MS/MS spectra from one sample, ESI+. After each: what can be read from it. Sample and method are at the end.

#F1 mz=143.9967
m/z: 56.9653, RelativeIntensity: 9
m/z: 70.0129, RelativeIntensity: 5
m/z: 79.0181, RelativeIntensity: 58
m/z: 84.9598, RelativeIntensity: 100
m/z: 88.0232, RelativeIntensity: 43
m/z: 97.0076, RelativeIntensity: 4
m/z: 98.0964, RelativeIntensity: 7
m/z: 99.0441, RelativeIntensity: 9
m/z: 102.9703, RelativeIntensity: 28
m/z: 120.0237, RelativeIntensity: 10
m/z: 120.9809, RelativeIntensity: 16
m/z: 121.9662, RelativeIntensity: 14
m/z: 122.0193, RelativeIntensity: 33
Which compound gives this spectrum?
Reads as inorganic or metal-containing ion. A better scan would help confirm this. tR 2.9 min.

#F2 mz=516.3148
m/z: 56.0500, RelativeIntensity: 4
m/z: 70.0655, RelativeIntensity: 44, annotation: C4H8N+
m/z: 72.0811, RelativeIntensity: 18, annotation: C4H10N+
m/z: 74.0603, RelativeIntensity: 4
m/z: 84.0446, RelativeIntensity: 7, annotation: C4H6NO+
m/z: 84.0809, RelativeIntensity: 11, annotation: C5H10N+
m/z: 86.0966, RelativeIntensity: 100, annotation: C5H12N+
m/z: 87.0999, RelativeIntensity: 3
m/z: 101.0708, RelativeIntensity: 4
m/z: 102.0549, RelativeIntensity: 5, annotation: C4H8NO2+
m/z: 104.0530, RelativeIntensity: 6
m/z: 110.0714, RelativeIntensity: 5, annotation: C5H8N3+
m/z: 112.0870, RelativeIntensity: 7, annotation: C5H10N3+
m/z: 113.0711, RelativeIntensity: 3
m/z: 115.0868, RelativeIntensity: 10, annotation: C5H11N2O+
m/z: 116.0709, RelativeIntensity: 4, annotation: C5H10NO2+
m/z: 120.0808, RelativeIntensity: 4
m/z: 129.1024, RelativeIntensity: 13, annotation: C6H13N2O+
m/z: 136.0759, RelativeIntensity: 4
m/z: 158.0926, RelativeIntensity: 5, annotation: C6H12N3O2+
m/z: 173.1289, RelativeIntensity: 4
m/z: 175.1192, RelativeIntensity: 13, annotation: C6H15N4O2+
m/z: 197.1287, RelativeIntensity: 4, annotation: C10H17N2O2+
m/z: 201.1234, RelativeIntensity: 3
m/z: 215.1389, RelativeIntensity: 4
m/z: 225.1237, RelativeIntensity: 8, annotation: C11H17N2O3+
m/z: 253.1661, RelativeIntensity: 10, annotation: C12H21N4O2+
m/z: 257.1610, RelativeIntensity: 14, annotation: C11H21N4O3+
m/z: 271.1763, RelativeIntensity: 4
m/z: 399.2353, RelativeIntensity: 5, annotation: C17H31N6O5+
m/z: 417.2460, RelativeIntensity: 41, annotation: C17H33N6O6+
m/z: 418.2473, RelativeIntensity: 4
m/z: 516.3145, RelativeIntensity: 78, annotation: precursor
What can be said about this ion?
C22H42N7O7+; most likely C22H41N7O7 as [M+H]+. No structure assigned. tR 2.7 min.

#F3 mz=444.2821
m/z: 55.0548, RelativeIntensity: 3
m/z: 56.0500, RelativeIntensity: 5, annotation: C3H6N+
m/z: 60.0448, RelativeIntensity: 5, annotation: C2H6NO+
m/z: 70.0655, RelativeIntensity: 77, annotation: C4H8N+
m/z: 71.0689, RelativeIntensity: 4
m/z: 72.0811, RelativeIntensity: 33, annotation: C4H10N+
m/z: 74.0602, RelativeIntensity: 6, annotation: C3H8NO+
m/z: 84.0446, RelativeIntensity: 14, annotation: C4H6NO+
m/z: 84.0810, RelativeIntensity: 26, annotation: C5H10N+
m/z: 86.0966, RelativeIntensity: 100, annotation: C5H12N+
m/z: 87.0999, RelativeIntensity: 4
m/z: 88.0394, RelativeIntensity: 5, annotation: C3H6NO2+
m/z: 102.0550, RelativeIntensity: 7, annotation: C4H8NO2+
m/z: 110.0712, RelativeIntensity: 6, annotation: C5H8N3+
m/z: 116.0706, RelativeIntensity: 7, annotation: C5H10NO2+
m/z: 120.0809, RelativeIntensity: 9, annotation: C8H10N+
m/z: 129.1022, RelativeIntensity: 19, annotation: C6H13N2O+
m/z: 136.0759, RelativeIntensity: 11, annotation: C8H10NO+
m/z: 143.1181, RelativeIntensity: 24, annotation: C7H15N2O+
m/z: 147.1130, RelativeIntensity: 4
m/z: 157.1339, RelativeIntensity: 9, annotation: C8H17N2O+
m/z: 161.0922, RelativeIntensity: 5, annotation: C6H13N2O3+
m/z: 171.1129, RelativeIntensity: 16, annotation: C8H15N2O2+
m/z: 183.1491, RelativeIntensity: 4, annotation: C10H19N2O+
m/z: 185.1286, RelativeIntensity: 11, annotation: C9H17N2O2+
m/z: 197.1291, RelativeIntensity: 5, annotation: C10H17N2O2+
m/z: 201.1238, RelativeIntensity: 6, annotation: C9H17N2O3+
m/z: 215.1399, RelativeIntensity: 4, annotation: C10H19N2O3+
m/z: 274.1756, RelativeIntensity: 3
m/z: 284.1964, RelativeIntensity: 12, annotation: C14H26N3O3+
m/z: 344.1934, RelativeIntensity: 3
m/z: 355.2348, RelativeIntensity: 3
Identity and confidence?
C20H38N5O6+; most likely C20H37N5O6 as [M+H]+. No structure assigned. A better scan would help confirm this. tR 2.7 min.

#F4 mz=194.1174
m/z: 58.0656, RelativeIntensity: 13, annotation: C3H8N+
m/z: 89.0598, RelativeIntensity: 3
m/z: 107.0492, RelativeIntensity: 3, annotation: C7H7O+
m/z: 135.0441, RelativeIntensity: 53, annotation: C8H7O2+
m/z: 194.1177, RelativeIntensity: 100, annotation: precursor
Identity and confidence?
[M]+ of C11H16NO2; best candidate, uncertain: (4-carboxyphenyl)methyl-trimethylazanium, C[N+](C)(C)Cc1ccc(C(=O)O)cc1. tR 3.0 min.
Ranked candidates for C11H16NO2 [M]+: (4-carboxyphenyl)methyl-trimethylazanium, C[N+](C)(C)Cc1ccc(C(=O)O)cc1 0.58; (3-carboxyphenyl)methyl-trimethylazanium, C[N+](C)(C)Cc1cccc(C(=O)O)c1 0.06; something else 0.36

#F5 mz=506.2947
m/z: 56.0500, RelativeIntensity: 1
m/z: 70.0655, RelativeIntensity: 25, annotation: C4H8N+
m/z: 71.0687, RelativeIntensity: 1
m/z: 72.0811, RelativeIntensity: 5, annotation: C4H10N+
m/z: 84.0445, RelativeIntensity: 3, annotation: C4H6NO+
m/z: 84.0809, RelativeIntensity: 7, annotation: C5H10N+
m/z: 86.0966, RelativeIntensity: 24, annotation: C5H12N+
m/z: 87.0999, RelativeIntensity: 2
m/z: 102.0551, RelativeIntensity: 3, annotation: C4H8NO2+
m/z: 104.0530, RelativeIntensity: 1
m/z: 110.0713, RelativeIntensity: 2, annotation: C5H8N3+
m/z: 112.0369, RelativeIntensity: 2, annotation: C3H7NNaO2+
m/z: 115.0864, RelativeIntensity: 1
m/z: 120.0809, RelativeIntensity: 2, annotation: C8H10N+
m/z: 129.1022, RelativeIntensity: 8, annotation: C6H13N2O+
m/z: 136.0759, RelativeIntensity: 2, annotation: C8H10NO+
m/z: 169.1334, RelativeIntensity: 2, annotation: C9H17N2O+
m/z: 183.1493, RelativeIntensity: 1
m/z: 201.1233, RelativeIntensity: 1
m/z: 209.0897, RelativeIntensity: 2, annotation: C8H14N2NaO3+
m/z: 213.0872, RelativeIntensity: 1
m/z: 215.1396, RelativeIntensity: 6, annotation: C10H19N2O3+
m/z: 233.1258, RelativeIntensity: 2
m/z: 251.1362, RelativeIntensity: 3
m/z: 276.1678, RelativeIntensity: 5
m/z: 286.1543, RelativeIntensity: 1
m/z: 304.1624, RelativeIntensity: 4
m/z: 322.1737, RelativeIntensity: 35
m/z: 323.1766, RelativeIntensity: 2
m/z: 389.2528, RelativeIntensity: 21, annotation: C19H34N4NaO3+
m/z: 390.2559, RelativeIntensity: 2
m/z: 393.2119, RelativeIntensity: 2
m/z: 417.2483, RelativeIntensity: 3
m/z: 435.2581, RelativeIntensity: 28, annotation: C20H36N4NaO5+
m/z: 436.2603, RelativeIntensity: 3
m/z: 506.2953, RelativeIntensity: 100, annotation: precursor
Annotation?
Tentative composition C23H41N5NaO6+. tR 2.8 min.
Ranked candidates for C23H41N5O6 [M+Na]+: CC(C)CC(N)C(=O)N1CCCC1C(=O)NC(C)C(=O)NC(CC(C)C)C(=O)NC(C)C(=O)O (in silico) 0.04; CCC(C)C(N)C(=O)N1CCCC1C(=O)NC(C)C(=O)NC(C(=O)NC(C)C(=O)O)C(C)CC (in silico) 0.03; CCC(C)C(NC(=O)C(C)NC(=O)C1CCCN1C(=O)C(N)CC(C)C)C(=O)NC(C)C(=O)O (in silico) 0.03; something else 0.90

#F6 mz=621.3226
m/z: 56.0500, RelativeIntensity: 2, annotation: C3H6N+
m/z: 70.0655, RelativeIntensity: 35, annotation: C4H8N+
m/z: 72.0811, RelativeIntensity: 9, annotation: C4H10N+
m/z: 74.0604, RelativeIntensity: 3, annotation: C3H8NO+
m/z: 84.0446, RelativeIntensity: 5, annotation: C4H6NO+
m/z: 84.0809, RelativeIntensity: 10, annotation: C5H10N+
m/z: 86.0965, RelativeIntensity: 19, annotation: C5H12N+
m/z: 102.0550, RelativeIntensity: 3, annotation: C4H8NO2+
m/z: 104.0527, RelativeIntensity: 4
m/z: 110.0714, RelativeIntensity: 3, annotation: C5H8N3+
m/z: 120.0810, RelativeIntensity: 6, annotation: C8H10N+
m/z: 129.1022, RelativeIntensity: 10, annotation: C6H13N2O+
m/z: 136.0758, RelativeIntensity: 16, annotation: C8H10NO+
m/z: 207.1134, RelativeIntensity: 8, annotation: C11H15N2O2+
m/z: 209.0900, RelativeIntensity: 9, annotation: C8H14N2NaO3+
m/z: 233.1273, RelativeIntensity: 3
m/z: 235.1071, RelativeIntensity: 3, annotation: C12H15N2O3+
m/z: 276.1682, RelativeIntensity: 12
m/z: 304.1630, RelativeIntensity: 4
m/z: 322.1737, RelativeIntensity: 58
m/z: 323.1763, RelativeIntensity: 5
m/z: 366.1621, RelativeIntensity: 3, annotation: C12H24N5O8+
m/z: 376.1837, RelativeIntensity: 5
m/z: 389.2531, RelativeIntensity: 24
m/z: 390.2550, RelativeIntensity: 3
m/z: 391.1954, RelativeIntensity: 4
m/z: 393.2113, RelativeIntensity: 17
m/z: 435.2581, RelativeIntensity: 31
m/z: 436.2623, RelativeIntensity: 4
m/z: 437.2007, RelativeIntensity: 13
m/z: 489.2684, RelativeIntensity: 3
m/z: 504.2798, RelativeIntensity: 11
m/z: 506.2951, RelativeIntensity: 52, annotation: C23H41N5NaO6+
m/z: 507.2993, RelativeIntensity: 6
m/z: 550.2847, RelativeIntensity: 14, annotation: C24H41N5NaO8+
m/z: 621.3225, RelativeIntensity: 100, annotation: precursor
Which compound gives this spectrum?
C27H46N6NaO9+; most likely C27H46N6O9 as [M+Na]+. No structure assigned. Likely class: Polypeptides. tR 3.0 min.

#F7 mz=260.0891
m/z: 70.0656, RelativeIntensity: 5, annotation: C4H8N+
m/z: 76.9163, RelativeIntensity: 2
m/z: 84.0807, RelativeIntensity: 4, annotation: C5H10N+
m/z: 85.0285, RelativeIntensity: 27, annotation: C4H5O2+
m/z: 86.0967, RelativeIntensity: 8, annotation: C5H12N+
m/z: 113.0207, RelativeIntensity: 20, annotation: C3H6NaO3+
m/z: 120.0808, RelativeIntensity: 4, annotation: C8H10N+ phenylalanine immonium
m/z: 129.1028, RelativeIntensity: 3
m/z: 142.0630, RelativeIntensity: 27, annotation: C8H9NNa+
m/z: 154.9416, RelativeIntensity: 3
m/z: 165.0914, RelativeIntensity: 2, annotation: C10H13O2+
m/z: 172.9529, RelativeIntensity: 5
m/z: 188.0684, RelativeIntensity: 3, annotation: C9H11NNaO2+
m/z: 201.1116, RelativeIntensity: 3
m/z: 237.9084, RelativeIntensity: 5
m/z: 260.0894, RelativeIntensity: 100, annotation: precursor
Identity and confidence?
Likely N-lactoyl-phenylalanine, CC(O)C(=O)NC(Cc1ccccc1)C(=O)O (C12H15NO4, [M+Na]+). Likely class: Carboxylic acids and derivatives. tR 2.9 min.
Ranked candidates for C12H15NO4 [M+Na]+: N-lactoyl-phenylalanine, CC(O)C(=O)NC(Cc1ccccc1)C(=O)O 0.85; 3-hydroxypropionyl phenylalanine, O=C(CCO)NC(Cc1ccccc1)C(=O)O 0.03; 2-hydroxypropanoyl (2S)-2-amino-3-phenylpropanoate, CC(O)C(=O)OC(=O)C(N)Cc1ccccc1 0.03; something else 0.09

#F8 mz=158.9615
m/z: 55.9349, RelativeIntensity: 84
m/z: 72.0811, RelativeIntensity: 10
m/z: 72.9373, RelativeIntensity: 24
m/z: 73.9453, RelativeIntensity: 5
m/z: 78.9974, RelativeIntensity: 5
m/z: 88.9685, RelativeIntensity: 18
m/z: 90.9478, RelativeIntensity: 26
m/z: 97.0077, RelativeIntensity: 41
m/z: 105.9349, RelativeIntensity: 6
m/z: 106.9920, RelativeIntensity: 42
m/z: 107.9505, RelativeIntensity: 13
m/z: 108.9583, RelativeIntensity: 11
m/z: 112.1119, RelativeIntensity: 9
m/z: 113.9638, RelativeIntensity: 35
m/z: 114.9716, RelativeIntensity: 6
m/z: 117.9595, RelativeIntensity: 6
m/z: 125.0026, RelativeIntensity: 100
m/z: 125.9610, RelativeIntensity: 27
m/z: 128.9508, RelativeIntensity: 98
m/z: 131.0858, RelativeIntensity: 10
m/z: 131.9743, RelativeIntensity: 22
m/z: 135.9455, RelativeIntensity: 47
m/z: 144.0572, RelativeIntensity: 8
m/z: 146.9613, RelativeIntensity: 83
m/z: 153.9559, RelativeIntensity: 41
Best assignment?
Reads as inorganic or metal-containing ion. tR 2.9 min.
